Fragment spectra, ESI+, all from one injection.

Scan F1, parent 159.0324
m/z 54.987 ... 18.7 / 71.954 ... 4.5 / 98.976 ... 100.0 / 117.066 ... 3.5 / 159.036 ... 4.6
Likely inorganic or metal-containing ion. Confidence 0.80. Observed at 0.9 min.

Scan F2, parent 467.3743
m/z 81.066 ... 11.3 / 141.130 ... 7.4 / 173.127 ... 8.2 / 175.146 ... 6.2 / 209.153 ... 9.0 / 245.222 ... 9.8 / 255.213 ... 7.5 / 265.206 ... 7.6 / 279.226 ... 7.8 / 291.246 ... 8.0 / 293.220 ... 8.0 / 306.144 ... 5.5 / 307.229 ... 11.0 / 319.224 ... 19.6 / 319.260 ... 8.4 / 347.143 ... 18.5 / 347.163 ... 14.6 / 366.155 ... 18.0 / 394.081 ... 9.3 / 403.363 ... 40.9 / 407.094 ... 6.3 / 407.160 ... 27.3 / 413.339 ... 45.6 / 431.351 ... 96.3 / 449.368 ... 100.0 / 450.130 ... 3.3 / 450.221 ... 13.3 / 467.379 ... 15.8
Tentative composition C28H51O5+. A better scan would help confirm this. Observed at 1.0 min.

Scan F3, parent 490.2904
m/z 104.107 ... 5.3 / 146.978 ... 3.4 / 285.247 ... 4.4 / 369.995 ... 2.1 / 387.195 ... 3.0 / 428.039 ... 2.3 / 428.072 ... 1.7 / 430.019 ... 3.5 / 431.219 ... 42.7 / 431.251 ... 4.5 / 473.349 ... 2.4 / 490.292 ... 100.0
Tentative composition C22H46NNaO7P+. This ion alone may not settle the call. Observed at 1.1 min.

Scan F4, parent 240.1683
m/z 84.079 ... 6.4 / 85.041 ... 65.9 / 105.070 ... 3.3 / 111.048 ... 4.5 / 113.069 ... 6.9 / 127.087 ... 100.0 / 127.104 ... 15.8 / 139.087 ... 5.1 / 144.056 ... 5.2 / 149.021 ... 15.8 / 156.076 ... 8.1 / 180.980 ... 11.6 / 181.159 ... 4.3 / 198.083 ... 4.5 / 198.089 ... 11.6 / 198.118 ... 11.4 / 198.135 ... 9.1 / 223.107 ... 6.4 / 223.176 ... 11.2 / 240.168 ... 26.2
Small ions: 156.076 C6H10N3O2+. Observed at 1.2 min.

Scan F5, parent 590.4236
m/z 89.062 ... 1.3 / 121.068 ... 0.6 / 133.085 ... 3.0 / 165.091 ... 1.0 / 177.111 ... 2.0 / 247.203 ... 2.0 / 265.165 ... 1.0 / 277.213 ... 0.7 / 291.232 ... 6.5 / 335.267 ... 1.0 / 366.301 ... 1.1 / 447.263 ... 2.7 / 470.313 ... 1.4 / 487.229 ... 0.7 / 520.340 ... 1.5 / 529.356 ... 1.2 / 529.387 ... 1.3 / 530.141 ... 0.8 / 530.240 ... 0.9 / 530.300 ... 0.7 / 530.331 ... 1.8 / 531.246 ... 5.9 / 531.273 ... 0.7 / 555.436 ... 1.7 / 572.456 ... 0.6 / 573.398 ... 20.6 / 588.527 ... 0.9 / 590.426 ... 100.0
Mass differences fit NH3 to 573.398. Tentatively CCCCCCCCCc1ccc(OCCOCCOCCOCCOCCOCCOCCOCCO)cc1 (C31H56O9, [M+NH4]+). A better scan would help confirm this. Confidence 0.55. Observed at 1.4 min.
Structure candidates for C31H56O9 [M+NH4]+, most likely first: CCCCCCCCCc1ccc(OCCOCCOCCOCCOCCOCCOCCOCCO)cc1 (0.55); CCCCC(CCCC)c1ccc(OCCOCCOCCOCCOCCOCCOCCOCCO)cc1 (0.03); other (0.42)

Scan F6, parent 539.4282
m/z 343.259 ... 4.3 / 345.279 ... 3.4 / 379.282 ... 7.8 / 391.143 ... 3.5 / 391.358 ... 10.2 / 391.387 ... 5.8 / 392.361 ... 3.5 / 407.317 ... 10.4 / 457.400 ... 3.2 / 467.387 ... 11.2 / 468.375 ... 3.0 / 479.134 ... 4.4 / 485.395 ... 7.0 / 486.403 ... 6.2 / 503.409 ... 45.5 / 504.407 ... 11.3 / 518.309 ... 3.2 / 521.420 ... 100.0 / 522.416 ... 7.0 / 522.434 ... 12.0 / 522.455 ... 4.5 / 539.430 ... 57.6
Mass differences fit H2O to 521.420, 2 H2O to 503.409. Assigned ions: 521.420 C32H57O5+, 503.409 C32H55O4+, 467.387 C32H51O2+, 391.358 C26H47O2+. Tentative composition C32H59O6+. Confidence 0.77. Observed at 1.5 min.
Structure candidates for C32H58O6 [M+H]+, most likely first: 13,20-dioxodotriacontanedioic acid, O=C(O)CCCCCCCCCCCC(=O)CCCCCCC(=O)CCCCCCCCCCCC(=O)O (0.10); other (0.90)

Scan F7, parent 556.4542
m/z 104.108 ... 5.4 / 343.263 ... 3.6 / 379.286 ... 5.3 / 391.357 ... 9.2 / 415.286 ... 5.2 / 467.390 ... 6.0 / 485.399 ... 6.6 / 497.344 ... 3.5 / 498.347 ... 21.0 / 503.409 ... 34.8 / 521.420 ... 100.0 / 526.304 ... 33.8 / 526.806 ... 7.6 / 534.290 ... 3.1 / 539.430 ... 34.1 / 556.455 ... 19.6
Fragments: 539.430 C32H59O6+, 521.420 C32H57O5+, 503.409 C32H55O4+. Tentative composition C32H62NO6+. Confidence 0.59. Observed at 1.5 min.
Structure candidates for C32H58O6 [M+NH4]+, most likely first: 13,20-dioxodotriacontanedioic acid, O=C(O)CCCCCCCCCCCC(=O)CCCCCCC(=O)CCCCCCCCCCCC(=O)O (0.34); other (0.66)

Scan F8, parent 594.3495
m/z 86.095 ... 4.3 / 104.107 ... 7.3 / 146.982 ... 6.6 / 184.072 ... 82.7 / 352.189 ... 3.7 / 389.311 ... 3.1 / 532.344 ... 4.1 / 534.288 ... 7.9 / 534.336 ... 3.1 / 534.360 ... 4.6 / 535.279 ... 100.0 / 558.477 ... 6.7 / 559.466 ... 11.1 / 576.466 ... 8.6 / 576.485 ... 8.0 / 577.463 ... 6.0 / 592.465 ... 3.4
Likely the lipid LPC 22:4 (C30H54NO7P, [M+Na]+). Confidence 0.87. Observed at 1.9 min.

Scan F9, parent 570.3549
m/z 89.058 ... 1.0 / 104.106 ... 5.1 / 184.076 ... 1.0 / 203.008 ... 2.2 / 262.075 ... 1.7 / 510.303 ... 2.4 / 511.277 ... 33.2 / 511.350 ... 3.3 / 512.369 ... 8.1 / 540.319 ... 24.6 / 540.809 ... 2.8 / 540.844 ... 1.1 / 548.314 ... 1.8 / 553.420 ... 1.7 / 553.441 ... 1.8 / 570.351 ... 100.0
Fragments: 511.277 C25H45NaO7P+, 104.106 C5H14NO+. Tentative composition C28H54NNaO7P+. Likely class: Glycerophospholipids. Confidence 0.61. Observed at 2.0 min.

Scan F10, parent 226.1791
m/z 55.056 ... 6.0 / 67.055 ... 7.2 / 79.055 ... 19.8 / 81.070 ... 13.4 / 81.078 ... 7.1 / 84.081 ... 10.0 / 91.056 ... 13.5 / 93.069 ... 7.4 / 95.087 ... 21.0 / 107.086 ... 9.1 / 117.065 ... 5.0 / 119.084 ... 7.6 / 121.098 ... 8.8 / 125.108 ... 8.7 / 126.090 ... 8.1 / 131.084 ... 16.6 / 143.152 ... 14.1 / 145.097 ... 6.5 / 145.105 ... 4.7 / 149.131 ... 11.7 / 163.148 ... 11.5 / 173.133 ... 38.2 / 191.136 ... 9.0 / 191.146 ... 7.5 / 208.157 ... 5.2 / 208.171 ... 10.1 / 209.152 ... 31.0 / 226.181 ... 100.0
Mass differences fit NH3 to 209.152. Small ions: 163.148 C12H19+, 84.081 C5H10N+, 81.070 C6H9+. Observed at 3.0 min.

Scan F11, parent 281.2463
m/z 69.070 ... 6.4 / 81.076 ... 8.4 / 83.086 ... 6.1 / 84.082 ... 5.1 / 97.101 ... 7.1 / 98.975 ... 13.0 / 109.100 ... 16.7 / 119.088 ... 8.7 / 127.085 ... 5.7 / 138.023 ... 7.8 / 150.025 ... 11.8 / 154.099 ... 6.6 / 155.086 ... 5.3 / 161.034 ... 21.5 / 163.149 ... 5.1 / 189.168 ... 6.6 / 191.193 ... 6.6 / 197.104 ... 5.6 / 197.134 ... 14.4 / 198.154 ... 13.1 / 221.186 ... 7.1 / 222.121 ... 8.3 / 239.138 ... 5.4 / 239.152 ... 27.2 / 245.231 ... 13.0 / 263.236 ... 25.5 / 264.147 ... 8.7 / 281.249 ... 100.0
Mass differences fit H2O to 263.236. Small ions: 97.101 C7H13+, 83.086 C6H11+, 69.070 C5H9+. Observed at 3.0 min.

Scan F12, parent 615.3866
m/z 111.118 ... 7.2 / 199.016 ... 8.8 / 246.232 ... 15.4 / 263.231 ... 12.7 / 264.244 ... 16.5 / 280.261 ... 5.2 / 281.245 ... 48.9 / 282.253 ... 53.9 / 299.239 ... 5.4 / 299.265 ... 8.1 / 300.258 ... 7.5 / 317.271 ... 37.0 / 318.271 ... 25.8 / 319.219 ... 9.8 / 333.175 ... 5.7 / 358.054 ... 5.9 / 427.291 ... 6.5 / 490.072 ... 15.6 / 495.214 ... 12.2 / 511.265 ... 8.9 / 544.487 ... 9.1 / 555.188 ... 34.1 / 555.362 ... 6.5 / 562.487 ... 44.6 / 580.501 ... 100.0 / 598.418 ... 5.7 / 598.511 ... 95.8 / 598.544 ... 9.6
Tentative composition C34H56NaO8+. This ion alone may not settle the call. Observed at 3.0 min.

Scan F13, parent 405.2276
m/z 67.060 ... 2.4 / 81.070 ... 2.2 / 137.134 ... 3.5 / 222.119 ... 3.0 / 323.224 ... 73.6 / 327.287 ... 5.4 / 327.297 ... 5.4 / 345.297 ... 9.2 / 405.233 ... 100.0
Formula candidates: C24H29N4O2+ (42% of fragment height). Observed at 3.1 min.

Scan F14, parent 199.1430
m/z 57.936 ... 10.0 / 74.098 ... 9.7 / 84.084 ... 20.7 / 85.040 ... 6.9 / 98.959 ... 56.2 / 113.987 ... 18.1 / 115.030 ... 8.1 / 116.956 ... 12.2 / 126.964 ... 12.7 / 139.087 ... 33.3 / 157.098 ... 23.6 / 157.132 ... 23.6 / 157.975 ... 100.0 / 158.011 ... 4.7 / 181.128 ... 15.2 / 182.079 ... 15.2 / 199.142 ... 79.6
Mass differences fit C2H2O to 157.132. Small ions: 139.087 C7H11N2O+, 85.040 C3H5N2O+. Observed at 3.2 min.

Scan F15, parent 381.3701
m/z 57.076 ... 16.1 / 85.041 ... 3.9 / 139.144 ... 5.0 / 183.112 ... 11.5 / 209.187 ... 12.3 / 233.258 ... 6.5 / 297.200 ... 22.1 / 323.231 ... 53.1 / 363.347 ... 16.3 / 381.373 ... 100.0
Tentative composition C25H49O2+. A better scan would help confirm this. Observed at 3.2 min.

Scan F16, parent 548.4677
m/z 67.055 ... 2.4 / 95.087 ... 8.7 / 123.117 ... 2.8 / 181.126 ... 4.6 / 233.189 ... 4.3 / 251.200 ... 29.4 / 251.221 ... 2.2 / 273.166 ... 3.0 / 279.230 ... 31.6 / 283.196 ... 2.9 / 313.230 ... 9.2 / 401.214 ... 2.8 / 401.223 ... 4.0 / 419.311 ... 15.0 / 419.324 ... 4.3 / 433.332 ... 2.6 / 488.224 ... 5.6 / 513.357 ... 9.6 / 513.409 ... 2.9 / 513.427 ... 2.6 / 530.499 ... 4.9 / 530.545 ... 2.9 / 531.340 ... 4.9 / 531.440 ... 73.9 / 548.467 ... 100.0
Mass differences fit NH3 to 531.440. Tentative composition C34H62NO4+. Confidence 0.80. Observed at 3.3 min.

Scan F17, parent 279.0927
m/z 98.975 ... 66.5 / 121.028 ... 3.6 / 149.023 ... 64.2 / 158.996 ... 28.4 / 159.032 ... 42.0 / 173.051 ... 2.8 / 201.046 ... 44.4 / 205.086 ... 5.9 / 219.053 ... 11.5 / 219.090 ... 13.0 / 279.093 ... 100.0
Mass differences fit C6H6 to 201.046. The ion is C18H16OP+. Some main peaks are unassigned, so the spectrum may be mixed. Observed at 3.4 min.

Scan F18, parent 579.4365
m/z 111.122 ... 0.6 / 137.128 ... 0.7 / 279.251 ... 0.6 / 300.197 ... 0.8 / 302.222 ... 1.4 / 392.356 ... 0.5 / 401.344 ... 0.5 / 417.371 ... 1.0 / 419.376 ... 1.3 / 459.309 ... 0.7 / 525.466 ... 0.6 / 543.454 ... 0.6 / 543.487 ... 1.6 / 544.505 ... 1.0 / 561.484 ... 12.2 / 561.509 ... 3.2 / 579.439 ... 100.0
The ion is C36H60NaO4+. This ion alone may not settle the call. Observed at 3.5 min.

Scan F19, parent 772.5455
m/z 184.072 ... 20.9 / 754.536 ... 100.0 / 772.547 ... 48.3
Mass differences fit H2O to 754.536. Tentative composition C42H79NO9P+. This ion alone may not settle the call. Confidence 0.57. Observed at 3.7 min.

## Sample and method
Source: Homo sapiens
Material: plasma
Title: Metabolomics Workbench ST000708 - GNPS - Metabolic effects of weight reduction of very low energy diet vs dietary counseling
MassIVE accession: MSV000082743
